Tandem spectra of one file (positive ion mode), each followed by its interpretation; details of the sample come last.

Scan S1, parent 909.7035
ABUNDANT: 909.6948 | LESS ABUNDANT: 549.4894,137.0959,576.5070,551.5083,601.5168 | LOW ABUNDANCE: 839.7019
Tentative composition C58H94NaO6+. Elutes at 7.4 min.
Peak formulas, by exact mass: 909.6948 = C58H94NaO6+ precursor; 549.4894 = C35H65O4+; 137.0959 = C9H13O+

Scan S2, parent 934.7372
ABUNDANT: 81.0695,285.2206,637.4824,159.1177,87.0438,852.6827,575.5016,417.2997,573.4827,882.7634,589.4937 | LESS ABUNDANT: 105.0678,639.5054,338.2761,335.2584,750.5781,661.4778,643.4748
Fragments with one fitting formula: 159.1177 C12H15+, 87.0438 C4H7O2+, 81.0695 C6H9+. Elutes at 7.3 min.

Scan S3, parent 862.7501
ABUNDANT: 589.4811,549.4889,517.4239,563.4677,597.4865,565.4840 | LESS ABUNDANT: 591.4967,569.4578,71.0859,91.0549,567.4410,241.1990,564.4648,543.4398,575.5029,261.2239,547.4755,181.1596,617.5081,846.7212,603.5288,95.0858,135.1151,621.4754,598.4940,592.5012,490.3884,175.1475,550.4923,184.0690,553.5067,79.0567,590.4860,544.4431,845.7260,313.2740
Tentative composition C53H98NO7+. What was isolated is the M+2 isotope of that ion. Elutes at 7.4 min.

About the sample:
MS platform: 6560 Q-TOF LC/MS
Study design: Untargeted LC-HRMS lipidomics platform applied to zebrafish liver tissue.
Sample metadata: run type: pooled QC
Title: Lipidomics of zebrafish liver tissues
MassIVE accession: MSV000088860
